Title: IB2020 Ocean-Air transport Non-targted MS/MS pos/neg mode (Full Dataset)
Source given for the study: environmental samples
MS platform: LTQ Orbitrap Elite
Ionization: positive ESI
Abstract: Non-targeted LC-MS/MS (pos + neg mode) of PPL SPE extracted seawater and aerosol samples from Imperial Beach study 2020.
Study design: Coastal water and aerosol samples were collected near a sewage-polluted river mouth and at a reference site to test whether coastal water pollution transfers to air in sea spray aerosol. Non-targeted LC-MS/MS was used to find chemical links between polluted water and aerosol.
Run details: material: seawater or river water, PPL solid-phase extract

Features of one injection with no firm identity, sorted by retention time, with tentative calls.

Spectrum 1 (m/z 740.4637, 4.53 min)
  87.0435 ... 16 <C4H7O2+>
  89.0591 ... 100 <C4H9O2+ (*CCOCCO)>
  107.0696 ... 7 <C4H11O3+ (*OCCOCCO)>
  117.0905 ... 4
  131.0697 ... 8 <C6H11O3+>
  133.0853 ... 94 <C6H13O3+ (*CCOCCOCCO)>
  175.0962 ... 3
  177.1115 ... 16 <C8H17O4+ (*CCOCCOCCOCCO)>
  216.1062 ... 2
Call: [M+NH4]+ of C32H66O17, probably HO-PEG16-OH, OCCOCCOCCOCCOCCOCCOCCOCCOCCOCCOCCOCCOCCOCCOCCOCCO. Likely class: Organooxygen compounds. Confidence 0.84.
Structure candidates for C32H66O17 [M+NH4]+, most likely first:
- HO-PEG16-OH, OCCOCCOCCOCCOCCOCCOCCOCCOCCOCCOCCOCCOCCOCCOCCOCCO 84%
- something else 16%

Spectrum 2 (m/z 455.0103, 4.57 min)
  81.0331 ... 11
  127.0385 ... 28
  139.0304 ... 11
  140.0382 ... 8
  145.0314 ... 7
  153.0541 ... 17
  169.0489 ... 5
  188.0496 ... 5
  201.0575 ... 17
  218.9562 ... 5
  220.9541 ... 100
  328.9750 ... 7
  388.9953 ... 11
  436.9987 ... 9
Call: Fragments with one fitting formula: 169.0489 C8H9O4+, 153.0541 C8H9O3+, 127.0385 C6H7O3+, 81.0331 C5H5O+. No formula scored well. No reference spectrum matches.

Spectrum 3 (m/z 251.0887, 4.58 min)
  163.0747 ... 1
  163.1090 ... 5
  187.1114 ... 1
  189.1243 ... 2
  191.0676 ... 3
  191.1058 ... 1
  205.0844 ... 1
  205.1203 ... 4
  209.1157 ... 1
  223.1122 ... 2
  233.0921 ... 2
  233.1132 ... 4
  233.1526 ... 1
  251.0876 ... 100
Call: Tentative composition C11H16NaO5+. This ion alone may not settle the call.

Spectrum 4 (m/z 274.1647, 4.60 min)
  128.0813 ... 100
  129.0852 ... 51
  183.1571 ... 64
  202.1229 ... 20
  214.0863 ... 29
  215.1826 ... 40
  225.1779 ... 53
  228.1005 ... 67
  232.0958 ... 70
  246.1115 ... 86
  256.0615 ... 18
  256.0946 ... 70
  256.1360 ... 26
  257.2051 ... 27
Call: Composition C13H24NO5+; not identified further. A better scan would help confirm this.

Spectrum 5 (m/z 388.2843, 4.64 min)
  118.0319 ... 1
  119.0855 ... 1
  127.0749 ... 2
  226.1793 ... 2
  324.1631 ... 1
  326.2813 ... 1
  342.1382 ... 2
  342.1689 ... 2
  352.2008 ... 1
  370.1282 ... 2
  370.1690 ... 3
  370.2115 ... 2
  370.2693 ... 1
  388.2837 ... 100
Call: Tentative composition C24H38NO3+.

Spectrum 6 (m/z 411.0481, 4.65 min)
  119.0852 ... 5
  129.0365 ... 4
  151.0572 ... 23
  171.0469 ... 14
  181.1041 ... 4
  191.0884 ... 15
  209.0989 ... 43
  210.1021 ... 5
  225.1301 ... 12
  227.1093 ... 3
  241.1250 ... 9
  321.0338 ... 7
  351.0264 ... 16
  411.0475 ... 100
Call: Neutral losses: C2H4O2 to 351.0264. Candidate ion formulas, none certain: C16H20BrN4O2S+, score 0.60. Top candidate: [M+H]+ of C16H19BrN4O2S. Under C16H20BrN4O2S+: main product ions: 351.0264 C14H16BrN4S+, 321.0338 C13H14BrN4O+, 227.1093 C12H19O2S+, 209.0989 C12H17OS+, 191.0884 C12H15S+, 181.1041 C11H17S+, 171.0469 C8H11O2S+, 151.0572 C9H11S+, 129.0365 C6H9OS+, 119.0852 C9H11+. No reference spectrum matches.

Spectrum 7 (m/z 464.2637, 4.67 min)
  117.0685 ... 2
  119.0842 ... 3
  135.0790 ... 3
  180.1010 ... 3
  234.1479 ... 83 <C14H20NO2+>
  254.1597 ... 2
  358.1847 ... 63 <C17H28NO7+>
  382.1664 ... 2
  386.1633 ... 2
  400.1760 ... 3
  404.1694 ... 2
  418.1878 ... 2
  446.1782 ... 8
  464.2627 ... 100 <C25H38NO7+ precursor>
Call: Tentative composition C25H38NO7+. Confidence 0.54.

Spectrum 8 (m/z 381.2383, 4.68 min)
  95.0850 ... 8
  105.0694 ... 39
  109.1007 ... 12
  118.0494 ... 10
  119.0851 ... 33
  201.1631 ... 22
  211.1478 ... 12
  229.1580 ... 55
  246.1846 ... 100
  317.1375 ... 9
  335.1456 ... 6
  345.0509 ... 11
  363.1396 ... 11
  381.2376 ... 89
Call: Fragments with one fitting formula: 119.0851 C9H11+, 118.0494 C4H8NO3+, 109.1007 C8H13+, 105.0694 C8H9+, 95.0850 C7H11+. Candidate ion formulas, none certain: C20H33N2O5+, score 0.43. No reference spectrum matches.

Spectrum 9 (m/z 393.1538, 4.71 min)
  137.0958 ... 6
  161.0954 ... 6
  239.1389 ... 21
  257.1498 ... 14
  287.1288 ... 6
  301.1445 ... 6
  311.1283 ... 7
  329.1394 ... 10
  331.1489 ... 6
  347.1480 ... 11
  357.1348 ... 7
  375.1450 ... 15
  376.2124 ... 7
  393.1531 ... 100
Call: Tentative composition C20H25O8+. A better scan would help confirm this.

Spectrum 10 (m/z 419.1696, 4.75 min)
  313.1429 ... 5 <C19H21O4+>
  327.1585 ... 5 <C20H23O4+ (C2H4O4 lost)>
  337.1415 ... 6 <C21H21O4+ (CH6O4 lost)>
  341.1371 ... 5 <C20H21O5+ (C2H6O3 lost)>
  355.1528 ... 12 <C21H23O5+ (CH2O2 + H2O lost)>
  355.1904 ... 5
  357.1680 ... 5 <C21H25O5+ (CH2O3 lost)>
  359.1497 ... 6
  373.1236 ... 4
  373.1646 ... 11
  375.1390 ... 5
  383.1483 ... 6 <C22H23O6+ (2 H2O lost)>
  401.1591 ... 16 <C22H25O7+ (H2O lost)>
  419.1703 ... 100 <C22H27O8+ precursor>
Call: Ion C22H27O8+, likely [M+H]+ of C22H26O8; structure open. Confidence 0.84.

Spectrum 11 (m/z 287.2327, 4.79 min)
  184.1691 ... 100 <C11H22NO+>
  227.1062 ... 3
  241.1214 ... 4
  259.1296 ... 2
  269.1151 ... 3
  269.1526 ... 3
Call: Tentative composition C15H31N2O3+. Likely class: Carboxylic acids and derivatives. Confidence 0.67.
Structure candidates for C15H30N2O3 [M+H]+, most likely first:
- carboxymethyl-dimethyl-[3-(octanoylamino)propyl]azanium, CCCCCCCC(=O)NCCC[N+](C)(C)CC(=O)[O-] 49%
- something else 51%

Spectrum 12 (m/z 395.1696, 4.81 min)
  271.1315 ... 9 <C17H19O3+>
  285.1469 ... 12 <C18H21O3+>
  289.1399 ... 9
  303.1581 ... 10 <C18H23O4+ (C2H4O4 lost)>
  313.1420 ... 16 <C19H21O4+ (CH6O4 lost)>
  317.1370 ... 10 <C18H21O5+ (C2H6O3 lost)>
  331.1529 ... 27 <C19H23O5+ (CH2O2 + H2O lost)>
  335.1463 ... 9
  341.1354 ... 9
  349.1666 ... 16
  359.1472 ... 20 <C20H23O6+ (2 H2O lost)>
  377.1123 ... 9
  377.1578 ... 29 <C20H25O7+ (H2O lost)>
  395.1668 ... 100 <C20H27O8+ precursor>
Call: Ion C20H27O8+, likely [M+H]+ of C20H26O8; structure open. Confidence 0.84.

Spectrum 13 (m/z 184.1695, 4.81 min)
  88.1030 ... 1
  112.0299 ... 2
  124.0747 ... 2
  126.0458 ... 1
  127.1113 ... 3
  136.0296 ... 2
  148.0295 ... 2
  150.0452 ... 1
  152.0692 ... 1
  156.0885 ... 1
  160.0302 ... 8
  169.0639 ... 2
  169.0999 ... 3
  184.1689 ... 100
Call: Tentative composition C11H22NO+.

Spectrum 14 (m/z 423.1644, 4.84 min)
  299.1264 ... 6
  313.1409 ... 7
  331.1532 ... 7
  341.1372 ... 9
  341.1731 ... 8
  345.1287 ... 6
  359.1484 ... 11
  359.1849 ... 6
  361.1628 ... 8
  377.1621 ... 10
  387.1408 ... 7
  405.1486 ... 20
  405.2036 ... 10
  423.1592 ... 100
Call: Neutral losses: 2 H2O to 387.1408. No formula scored well. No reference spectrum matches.

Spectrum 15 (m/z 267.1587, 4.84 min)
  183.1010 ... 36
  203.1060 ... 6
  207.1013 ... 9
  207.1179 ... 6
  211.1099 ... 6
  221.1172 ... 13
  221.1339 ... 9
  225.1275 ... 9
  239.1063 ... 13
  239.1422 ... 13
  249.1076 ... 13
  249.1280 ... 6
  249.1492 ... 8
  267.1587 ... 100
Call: Ion C15H23O4+, likely [M+H]+ of C15H22O4; structure open.

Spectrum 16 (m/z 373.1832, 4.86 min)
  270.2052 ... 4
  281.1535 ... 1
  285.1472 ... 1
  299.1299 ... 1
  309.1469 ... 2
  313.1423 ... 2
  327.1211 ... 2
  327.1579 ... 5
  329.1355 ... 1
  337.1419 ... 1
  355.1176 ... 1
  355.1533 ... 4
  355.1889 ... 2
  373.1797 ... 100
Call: Probably not a sample metabolite as such: calcium adduct ion, CaC16H33N2O3S+. Confidence 0.67.

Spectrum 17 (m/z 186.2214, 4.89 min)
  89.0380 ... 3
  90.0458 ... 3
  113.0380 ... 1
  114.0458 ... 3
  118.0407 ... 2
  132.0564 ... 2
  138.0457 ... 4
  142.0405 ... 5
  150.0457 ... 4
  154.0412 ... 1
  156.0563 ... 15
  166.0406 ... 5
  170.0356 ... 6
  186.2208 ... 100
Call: Composition C12H28N+; not identified further. A better scan would help confirm this.

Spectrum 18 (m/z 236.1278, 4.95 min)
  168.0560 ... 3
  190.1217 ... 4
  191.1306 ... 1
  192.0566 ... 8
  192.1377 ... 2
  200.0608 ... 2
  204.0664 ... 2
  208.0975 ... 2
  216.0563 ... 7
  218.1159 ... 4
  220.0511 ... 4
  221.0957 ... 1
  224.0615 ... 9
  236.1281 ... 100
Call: Ion C13H18NO3+, likely [M+H]+ of C13H17NO3; structure open.

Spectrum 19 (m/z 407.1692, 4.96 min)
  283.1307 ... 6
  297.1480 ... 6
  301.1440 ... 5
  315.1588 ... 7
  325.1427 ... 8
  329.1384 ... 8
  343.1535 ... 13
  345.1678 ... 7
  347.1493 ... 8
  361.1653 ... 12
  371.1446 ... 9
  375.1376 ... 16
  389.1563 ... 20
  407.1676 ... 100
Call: Ion C21H27O8+, likely [M+H]+ of C21H26O8; structure open.

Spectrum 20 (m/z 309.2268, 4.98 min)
  57.0330 ... 5 <C3H5O+>
  59.0487 ... 100 <C3H7O+>
  99.0797 ... 4 <C6H11O+>
  117.0904 ... 70 <C6H13O2+>
  175.1322 ... 9 <C9H19O3+>
  203.1052 ... 3
  217.1213 ... 3
  231.1008 ... 4
  245.1164 ... 5
  249.1087 ... 4
  250.1432 ... 4
  263.1291 ... 5
  291.1186 ... 5
  291.1598 ... 5
Call: [M+H]+ of C15H32O6; probably PPG (5), CC(O)COC(C)COC(C)COC(C)COC(C)CO or a near isomer. Likely class: Organooxygen compounds. A better scan would help confirm this. Confidence 0.73.
Structure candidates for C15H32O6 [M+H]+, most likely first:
- PPG (5), CC(O)COC(C)COC(C)COC(C)COC(C)CO 39%
- something else 61%

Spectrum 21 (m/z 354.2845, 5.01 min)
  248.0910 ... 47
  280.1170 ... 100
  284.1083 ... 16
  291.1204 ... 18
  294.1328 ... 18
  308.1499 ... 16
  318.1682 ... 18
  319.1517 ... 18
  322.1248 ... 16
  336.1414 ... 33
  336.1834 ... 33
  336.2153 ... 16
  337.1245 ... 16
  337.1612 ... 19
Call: Composition C17H40NO6+; not identified further. A better scan would help confirm this. Some main peaks are unassigned, so the spectrum may be mixed.

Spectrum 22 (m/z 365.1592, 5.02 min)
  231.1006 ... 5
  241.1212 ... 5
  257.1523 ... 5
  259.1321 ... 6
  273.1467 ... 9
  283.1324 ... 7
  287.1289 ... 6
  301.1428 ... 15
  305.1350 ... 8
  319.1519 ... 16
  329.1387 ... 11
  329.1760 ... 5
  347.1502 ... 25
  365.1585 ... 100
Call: Ion C19H25O7+, likely [M+H]+ of C19H24O7; structure open.

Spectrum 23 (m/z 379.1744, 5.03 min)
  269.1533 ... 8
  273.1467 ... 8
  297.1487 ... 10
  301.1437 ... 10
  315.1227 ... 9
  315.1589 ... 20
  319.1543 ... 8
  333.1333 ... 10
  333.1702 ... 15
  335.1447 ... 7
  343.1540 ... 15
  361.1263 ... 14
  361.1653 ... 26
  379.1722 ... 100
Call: Ion C20H27O7+, likely [M+H]+ of C20H26O7; structure open.

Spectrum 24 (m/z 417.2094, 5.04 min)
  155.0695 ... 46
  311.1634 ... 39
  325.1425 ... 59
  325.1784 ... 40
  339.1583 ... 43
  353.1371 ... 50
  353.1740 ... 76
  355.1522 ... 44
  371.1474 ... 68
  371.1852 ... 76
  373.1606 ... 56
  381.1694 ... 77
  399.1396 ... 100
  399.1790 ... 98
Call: Likely metal adduct ion. Confidence 0.66.

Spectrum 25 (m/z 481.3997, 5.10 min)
  58.0647 ... 7 <C3H8N+>
  97.0103 ... 3
  123.1162 ... 4 <C9H15+>
  140.1429 ... 48 <C9H18N+>
  150.0671 ... 8 <C9H10O2+•>
  151.0747 ... 3 <C9H11O2+>
  179.0692 ... 4 <C10H11O3+>
  215.1057 ... 4 <C14H15O2+>
  276.9711 ... 62
  287.1265 ... 2
  342.2630 ... 14 <C19H36NO4+>
  463.1571 ... 2
  463.2010 ... 2
  481.3979 ... 100 <C28H53N2O4+ precursor>
Call: Composition C28H53N2O4+; not identified further. Likely class: Fatty Acyls. Confidence 0.99.

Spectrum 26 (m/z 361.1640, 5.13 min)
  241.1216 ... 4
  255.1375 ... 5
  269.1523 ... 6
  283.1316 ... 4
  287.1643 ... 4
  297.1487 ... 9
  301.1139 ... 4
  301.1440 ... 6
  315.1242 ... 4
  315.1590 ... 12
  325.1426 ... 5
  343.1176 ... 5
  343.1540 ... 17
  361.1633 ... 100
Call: Ion C20H25O6+, likely [M+H]+ of C20H24O6; structure open.

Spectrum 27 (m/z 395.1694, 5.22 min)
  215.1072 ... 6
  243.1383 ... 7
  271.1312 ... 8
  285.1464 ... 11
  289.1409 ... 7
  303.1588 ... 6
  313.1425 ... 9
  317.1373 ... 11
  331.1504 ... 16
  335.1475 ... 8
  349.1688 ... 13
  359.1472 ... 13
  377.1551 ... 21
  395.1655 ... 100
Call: Neutral losses: 2 H2O to 359.1472, C2H4O2 to 335.1475. No formula scored well. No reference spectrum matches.

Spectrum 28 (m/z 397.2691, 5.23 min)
  182.1528 ... 1
  279.2419 ... 20 <C17H31N2O+>
  297.2525 ... 28 <C17H33N2O2+>
  302.0403 ... 2
  315.1550 ... 1
  316.0567 ... 3
  317.0643 ... 42
  333.1692 ... 1
  351.1595 ... 1
  369.1707 ... 1
  379.1491 ... 1
  379.1863 ... 1
  379.2579 ... 10 <C21H35N2O4+ (H2O lost)>
  397.2680 ... 100 <C21H37N2O5+ precursor>
Call: Tentative composition C21H37N2O5+. A better scan would help confirm this. Confidence 0.82.

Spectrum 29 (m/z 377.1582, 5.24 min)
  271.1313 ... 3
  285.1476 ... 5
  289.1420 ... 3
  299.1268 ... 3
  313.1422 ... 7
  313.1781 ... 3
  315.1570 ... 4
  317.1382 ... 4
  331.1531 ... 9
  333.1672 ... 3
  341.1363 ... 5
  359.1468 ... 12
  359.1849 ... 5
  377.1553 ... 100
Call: Neutral losses: H2O to 359.1468, 2 H2O to 341.1363, CO2 to 333.1672. No formula scored well. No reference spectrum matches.
